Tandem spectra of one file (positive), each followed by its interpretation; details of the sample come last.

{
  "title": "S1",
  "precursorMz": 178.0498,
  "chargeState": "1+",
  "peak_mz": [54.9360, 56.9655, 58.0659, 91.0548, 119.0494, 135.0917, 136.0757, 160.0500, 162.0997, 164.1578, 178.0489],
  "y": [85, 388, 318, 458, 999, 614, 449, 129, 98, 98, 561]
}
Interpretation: Ion formula probably C9H8NO3+. May be an in-source fragment. Elutes at 59 s.

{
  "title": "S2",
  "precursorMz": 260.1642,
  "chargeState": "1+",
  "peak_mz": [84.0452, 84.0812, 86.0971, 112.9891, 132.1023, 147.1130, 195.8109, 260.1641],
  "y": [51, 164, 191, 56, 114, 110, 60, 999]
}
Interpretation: Main product ions: 132.1023 C6H14NO2+, 86.0971 C5H12N+, 84.0812 C5H10N+, 84.0452 C4H6NO+. Ion formula probably C16H22NO2+. Elutes at 70 s.

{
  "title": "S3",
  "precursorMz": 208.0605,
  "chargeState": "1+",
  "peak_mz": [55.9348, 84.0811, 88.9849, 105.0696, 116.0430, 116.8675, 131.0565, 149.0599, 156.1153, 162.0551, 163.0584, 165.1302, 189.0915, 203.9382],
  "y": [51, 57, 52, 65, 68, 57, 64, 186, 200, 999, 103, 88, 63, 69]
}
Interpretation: Peaks explained: 162.0551 C9H8NO2+, 149.0599 C9H9O2+, 105.0696 C8H9+. Ion formula probably C10H10NO4+. Elutes at 112 s.
Possible structures for C10H9NO4 [M+H]+ (probability): 0.05 2-(6-hydroxy-2-oxo-1,3-dihydroindol-3-yl)acetic acid, O=C(O)CC1C(=O)Nc2cc(O)ccc21; 0.04 2-(5,6-dihydroxy-1H-indol-3-yl)acetic acid, O=C(O)Cc1c[nH]c2cc(O)c(O)cc12; 0.03 JS-1, O=C(O)C1Cc2cc(O)c(O)cc2C=N1; 0.88 not listed

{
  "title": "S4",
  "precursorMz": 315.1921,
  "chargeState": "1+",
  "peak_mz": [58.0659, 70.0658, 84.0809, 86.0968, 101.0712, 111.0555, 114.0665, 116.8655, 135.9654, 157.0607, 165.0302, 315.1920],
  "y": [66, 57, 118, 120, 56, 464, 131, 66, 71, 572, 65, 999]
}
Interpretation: Fragments with one fitting formula: 157.0607 C6H9N2O3+, 114.0665 C4H8N3O+, 111.0555 C5H7N2O+. Elutes at 131 s.

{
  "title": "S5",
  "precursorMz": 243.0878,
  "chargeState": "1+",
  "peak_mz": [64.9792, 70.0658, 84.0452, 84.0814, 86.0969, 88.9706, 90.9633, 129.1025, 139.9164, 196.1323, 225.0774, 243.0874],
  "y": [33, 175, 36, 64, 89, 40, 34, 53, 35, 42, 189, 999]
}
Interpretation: Neutral losses: H2O to 225.0774. Fragments with one fitting formula: 86.0969 C5H12N+, 84.0814 C5H10N+, 70.0658 C4H8N+. Elutes at 133 s.

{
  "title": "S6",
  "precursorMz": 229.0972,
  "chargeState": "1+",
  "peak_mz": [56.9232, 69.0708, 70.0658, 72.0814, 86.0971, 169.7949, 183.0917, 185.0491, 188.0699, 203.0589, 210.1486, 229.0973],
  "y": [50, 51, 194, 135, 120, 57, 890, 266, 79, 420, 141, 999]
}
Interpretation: Assigned ions: 188.0699 C11H10NO2+, 183.0917 C12H11N2+, 70.0658 C4H8N+, 69.0708 C5H9+. C13H13N2O2+; most likely C13H12N2O2 as [M+H]+. No structure assigned. Elutes at 134 s.
Possible structures for C13H12N2O2 [M+H]+ (probability): 0.21 1,4,5,10-tetrahydrophenazine-1-carboxylic acid, O=C(O)C1C=CCC2=C1Nc1ccccc1N2; 0.10 CC1=NC(C(=O)O)Cc2c1[nH]c1ccccc21; 0.69 not listed

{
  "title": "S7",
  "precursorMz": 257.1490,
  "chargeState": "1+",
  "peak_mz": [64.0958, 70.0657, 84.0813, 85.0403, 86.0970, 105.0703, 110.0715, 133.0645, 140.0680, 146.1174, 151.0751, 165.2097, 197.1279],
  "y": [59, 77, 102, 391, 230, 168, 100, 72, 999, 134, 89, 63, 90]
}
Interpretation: Fragments with one fitting formula: 105.0703 C8H9+, 86.0970 C5H12N+, 85.0403 C3H5N2O+. Elutes at 136 s.

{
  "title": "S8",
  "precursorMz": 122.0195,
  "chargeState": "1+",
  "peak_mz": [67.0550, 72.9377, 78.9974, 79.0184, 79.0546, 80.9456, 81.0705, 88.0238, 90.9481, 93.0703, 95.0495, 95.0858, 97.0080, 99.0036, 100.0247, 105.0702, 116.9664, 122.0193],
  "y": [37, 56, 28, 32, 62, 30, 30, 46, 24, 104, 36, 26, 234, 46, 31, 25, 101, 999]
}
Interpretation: Unknown. Elutes at 143 s.

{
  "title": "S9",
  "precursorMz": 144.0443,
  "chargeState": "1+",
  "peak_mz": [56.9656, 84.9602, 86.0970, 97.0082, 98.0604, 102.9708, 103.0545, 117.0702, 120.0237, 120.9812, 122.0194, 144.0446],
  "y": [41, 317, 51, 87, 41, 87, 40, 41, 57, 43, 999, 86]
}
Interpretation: Ion formula probably C9H6NO+. This ion alone may not settle the call. Much of the strong signal is not assigned to this ion. Elutes at 146 s.

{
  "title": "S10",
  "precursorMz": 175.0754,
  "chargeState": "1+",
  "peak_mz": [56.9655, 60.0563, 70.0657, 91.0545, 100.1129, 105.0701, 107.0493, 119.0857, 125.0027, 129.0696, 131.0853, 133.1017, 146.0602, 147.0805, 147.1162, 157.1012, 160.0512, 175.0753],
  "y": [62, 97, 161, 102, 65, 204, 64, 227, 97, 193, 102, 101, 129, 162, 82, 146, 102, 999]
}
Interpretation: Neutral losses: CO to 147.0805, CO2 to 131.0853, CH2O2 to 129.0696. Fragments with one fitting formula: 129.0696 C10H9+, 119.0857 C9H11+, 105.0701 C8H9+. Elutes at 149 s.

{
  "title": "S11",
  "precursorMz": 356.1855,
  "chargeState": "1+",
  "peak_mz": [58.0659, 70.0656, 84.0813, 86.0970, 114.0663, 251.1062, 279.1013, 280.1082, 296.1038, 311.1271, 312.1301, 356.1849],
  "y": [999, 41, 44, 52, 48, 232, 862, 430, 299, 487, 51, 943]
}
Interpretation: Assigned ions: 311.1271 C19H19O4+, 279.1013 C18H15O3+, 251.1062 C17H15O2+, 58.0659 C3H8N+. Tentatively COc1cc2c(cc1OC)-c1c(O)c(OC)cc3c1C(C2)[N+](C)(C)CC3 or a related isomer (C21H26NO4, [M]+). Class: Aporphines. Elutes at 173 s.
Possible structures for C21H26NO4 [M]+ (probability): 0.21 Xanthoplanine, COc1cc2c(cc1O)CC1c3c(cc(OC)c(OC)c3-2)CC[N+]1(C)C; 0.16 Menisperine, COc1ccc2c(c1O)-c1c(OC)c(OC)cc3c1C(C2)[N+](C)(C)CC3; 0.06 COc1cc2c(cc1OC)-c1c(O)c(OC)cc3c1C(C2)[N+](C)(C)CC3; 0.06 N-Methylcorydine, COc1cc2c3c(c1O)-c1c(ccc(OC)c1OC)CC3[N+](C)(C)CC2; 0.03 COc1ccc2c(c1O)-c1c(OC)c(OC)cc3c1C(C2)C[N+](C)(C)C3; 0.48 not listed

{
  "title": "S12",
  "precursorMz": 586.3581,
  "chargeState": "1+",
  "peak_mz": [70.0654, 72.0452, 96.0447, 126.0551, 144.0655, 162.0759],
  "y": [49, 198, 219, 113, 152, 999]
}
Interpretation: Candidate ion formulas, none certain: C30H52NO10+ (71% of fragment height). Under C30H52NO10+: assigned ions: 162.0759 C6H12NO4+, 96.0447 C5H6NO+, 72.0452 C3H6NO+. Elutes at 173 s.

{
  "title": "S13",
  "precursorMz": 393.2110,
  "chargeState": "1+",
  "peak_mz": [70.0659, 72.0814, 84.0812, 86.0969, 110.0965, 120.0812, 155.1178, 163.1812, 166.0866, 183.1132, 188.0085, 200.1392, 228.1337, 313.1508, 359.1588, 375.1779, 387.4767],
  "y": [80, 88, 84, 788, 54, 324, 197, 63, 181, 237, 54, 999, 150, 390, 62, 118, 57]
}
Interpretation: Tentatively Asn-Ile-Phe, CCC(C)C(NC(=O)C(N)CC(N)=O)C(=O)NC(Cc1ccccc1)C(=O)O or a related isomer (C19H28N4O5, [M+H]+). Elutes at 180 s.
Possible structures for C19H28N4O5 [M+H]+ (probability): 0.09 Asn-Ile-Phe, CCC(C)C(NC(=O)C(N)CC(N)=O)C(=O)NC(Cc1ccccc1)C(=O)O; 0.08 Asn-Leu-Phe, CC(C)CC(NC(=O)C(N)CC(N)=O)C(=O)NC(Cc1ccccc1)C(=O)O; 0.83 not listed

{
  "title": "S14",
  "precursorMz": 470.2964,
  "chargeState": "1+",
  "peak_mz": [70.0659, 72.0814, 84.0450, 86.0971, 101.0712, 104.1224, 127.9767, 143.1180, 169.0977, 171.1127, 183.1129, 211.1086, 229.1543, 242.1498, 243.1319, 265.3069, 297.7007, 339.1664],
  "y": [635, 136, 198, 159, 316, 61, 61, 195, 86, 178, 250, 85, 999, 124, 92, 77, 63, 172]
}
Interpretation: Fragment formulas: 229.1543 C11H21N2O3+, 101.0712 C4H9N2O+, 70.0659 C4H8N+. C22H40N5O6+; most likely C22H39N5O6 as [M+H]+. No structure assigned. Elutes at 180 s.

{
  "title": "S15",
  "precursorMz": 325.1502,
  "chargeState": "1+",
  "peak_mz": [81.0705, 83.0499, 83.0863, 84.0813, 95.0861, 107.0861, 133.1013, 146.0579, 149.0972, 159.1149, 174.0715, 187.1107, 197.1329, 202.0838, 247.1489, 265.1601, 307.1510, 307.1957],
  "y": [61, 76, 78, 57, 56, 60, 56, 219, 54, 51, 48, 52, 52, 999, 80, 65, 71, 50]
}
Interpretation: Candidate ion formulas, none certain: C14H21N4O5+ (54% of fragment height). Fragments with one fitting formula: 107.0861 C8H11+, 84.0813 C5H10N+, 81.0705 C6H9+. Elutes at 191 s.

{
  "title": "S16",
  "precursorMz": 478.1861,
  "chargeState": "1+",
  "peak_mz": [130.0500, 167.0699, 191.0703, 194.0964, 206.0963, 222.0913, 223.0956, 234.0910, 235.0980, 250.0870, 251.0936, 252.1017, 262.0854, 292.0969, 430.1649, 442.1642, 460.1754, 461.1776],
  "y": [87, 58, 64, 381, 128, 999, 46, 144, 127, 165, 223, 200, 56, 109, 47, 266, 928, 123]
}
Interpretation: Peaks explained: 460.1754 C27H26NO6+, 442.1642 C27H24NO5+, 252.1017 C16H14NO2+, 250.0870 C16H12NO2+, 222.0913 C15H12NO+, 194.0964 C14H12N+. Ion formula probably C27H28NO7+. Elutes at 192 s.

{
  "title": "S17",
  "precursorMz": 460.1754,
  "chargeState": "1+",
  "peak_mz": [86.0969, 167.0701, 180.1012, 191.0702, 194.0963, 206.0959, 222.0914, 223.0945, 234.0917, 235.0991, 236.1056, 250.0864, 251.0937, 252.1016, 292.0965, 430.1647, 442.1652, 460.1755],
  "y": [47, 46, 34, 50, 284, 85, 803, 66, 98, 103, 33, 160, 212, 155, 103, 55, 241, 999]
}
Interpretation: Fragments: 442.1652 C27H24NO5+, 222.0914 C15H12NO+, 194.0963 C14H12N+. Ion formula probably C27H26NO6+. Elutes at 192 s.

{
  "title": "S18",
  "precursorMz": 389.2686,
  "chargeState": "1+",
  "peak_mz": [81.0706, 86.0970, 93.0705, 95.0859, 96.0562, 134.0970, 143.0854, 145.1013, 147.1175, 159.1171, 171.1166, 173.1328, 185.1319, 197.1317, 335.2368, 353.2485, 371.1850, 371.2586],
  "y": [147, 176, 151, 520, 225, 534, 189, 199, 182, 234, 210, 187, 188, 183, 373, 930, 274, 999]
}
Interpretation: Neutral losses: H2O to 371.2586, 2 H2O to 353.2485, 3 H2O to 335.2368. Fragments with one fitting formula: 159.1171 C12H15+, 134.0970 C9H12N+, 95.0859 C7H11+. Elutes at 200 s.

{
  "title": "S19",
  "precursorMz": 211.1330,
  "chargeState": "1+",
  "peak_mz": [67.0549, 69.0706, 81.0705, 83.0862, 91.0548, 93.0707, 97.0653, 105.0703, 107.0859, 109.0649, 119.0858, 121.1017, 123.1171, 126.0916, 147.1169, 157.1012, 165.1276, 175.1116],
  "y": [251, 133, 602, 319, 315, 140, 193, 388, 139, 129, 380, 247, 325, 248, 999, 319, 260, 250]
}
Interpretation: Peaks explained: 147.1169 C11H15+, 81.0705 C6H9+. A weak lead: FA 12:2;O2, C12H20O4, [M+H-H2O]+. Elutes at 200 s.

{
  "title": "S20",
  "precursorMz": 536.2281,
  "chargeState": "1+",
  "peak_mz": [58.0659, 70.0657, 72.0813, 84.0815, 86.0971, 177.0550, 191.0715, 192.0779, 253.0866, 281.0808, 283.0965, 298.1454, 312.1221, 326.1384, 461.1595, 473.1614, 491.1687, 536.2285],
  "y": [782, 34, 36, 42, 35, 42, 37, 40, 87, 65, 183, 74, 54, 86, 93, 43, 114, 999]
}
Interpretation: Fragment formulas: 461.1595 C27H25O7+, 283.0965 C17H15O4+, 253.0866 C16H13O3+, 58.0659 C3H8N+. Ion formula probably C30H34NO8+. Elutes at 205 s.

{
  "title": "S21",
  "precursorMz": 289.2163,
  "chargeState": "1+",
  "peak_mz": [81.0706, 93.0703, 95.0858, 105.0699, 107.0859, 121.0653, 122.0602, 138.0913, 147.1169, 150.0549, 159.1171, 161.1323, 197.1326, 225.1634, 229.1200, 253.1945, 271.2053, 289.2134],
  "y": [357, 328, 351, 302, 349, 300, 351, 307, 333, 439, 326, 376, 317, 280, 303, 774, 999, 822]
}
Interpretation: Neutral losses: H2O to 271.2053, 2 H2O to 253.1945. Fragments with one fitting formula: 161.1323 C12H17+, 107.0859 C8H11+, 95.0858 C7H11+. Elutes at 209 s.

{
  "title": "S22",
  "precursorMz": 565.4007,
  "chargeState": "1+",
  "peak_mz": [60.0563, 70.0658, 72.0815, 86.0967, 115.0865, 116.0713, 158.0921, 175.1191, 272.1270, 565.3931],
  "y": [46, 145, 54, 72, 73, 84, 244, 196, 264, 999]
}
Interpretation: Fragments with one fitting formula: 158.0921 C6H12N3O2+, 116.0713 C5H10NO2+, 70.0658 C4H8N+. Elutes at 220 s.

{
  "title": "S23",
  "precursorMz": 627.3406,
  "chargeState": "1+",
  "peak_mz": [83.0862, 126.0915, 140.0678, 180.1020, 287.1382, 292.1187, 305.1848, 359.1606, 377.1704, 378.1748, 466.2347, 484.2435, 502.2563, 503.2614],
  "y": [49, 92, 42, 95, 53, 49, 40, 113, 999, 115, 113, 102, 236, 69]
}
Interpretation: Assigned ions: 502.2563 C26H36N3O7+, 466.2347 C26H32N3O5+, 377.1704 C19H25N2O6+, 359.1606 C19H23N2O5+. Ion formula probably C33H47N4O8+. Elutes at 225 s.

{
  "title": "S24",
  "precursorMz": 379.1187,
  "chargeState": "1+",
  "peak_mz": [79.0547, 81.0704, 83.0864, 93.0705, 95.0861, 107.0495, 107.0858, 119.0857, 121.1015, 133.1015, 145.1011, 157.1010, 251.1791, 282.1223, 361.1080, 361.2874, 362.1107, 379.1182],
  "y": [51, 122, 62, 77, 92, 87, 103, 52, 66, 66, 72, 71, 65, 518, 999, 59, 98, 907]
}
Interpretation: Candidate ion formulas, none certain: C17H24NaO6S+ (80% of fragment height). If right, neutral C17H24O6S, [M+Na]+. Under C17H24NaO6S+: assigned ions: 361.1080 C17H22NaO5S+, 81.0704 C6H9+. Neutral losses: H2O to 361.1080. Elutes at 226 s.

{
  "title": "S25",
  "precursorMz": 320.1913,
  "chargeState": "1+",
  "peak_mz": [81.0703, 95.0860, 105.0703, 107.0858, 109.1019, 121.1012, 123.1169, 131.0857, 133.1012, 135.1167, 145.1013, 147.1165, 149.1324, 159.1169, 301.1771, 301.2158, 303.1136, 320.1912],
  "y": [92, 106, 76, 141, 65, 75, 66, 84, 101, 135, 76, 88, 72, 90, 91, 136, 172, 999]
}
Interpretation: Fragments with one fitting formula: 107.0858 C8H11+, 95.0860 C7H11+, 81.0703 C6H9+. Elutes at 229 s.

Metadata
Sample origin: Rattus norvegicus
Acquired on: Q Exactive
Study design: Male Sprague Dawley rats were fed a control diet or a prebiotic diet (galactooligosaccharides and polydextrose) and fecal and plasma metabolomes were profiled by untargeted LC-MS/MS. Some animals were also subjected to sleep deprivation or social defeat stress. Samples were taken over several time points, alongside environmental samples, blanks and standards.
Latitude and longitude as deposited: 42.06 N, 87.67 W
Method: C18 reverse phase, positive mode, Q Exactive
Material: feces
Extract: methanol-water methanol-water (1:1)
Strain: Sprague Dawley
Treatment: control diet
Time: time point 2
Title: ONR Primary - Stool and Plasma
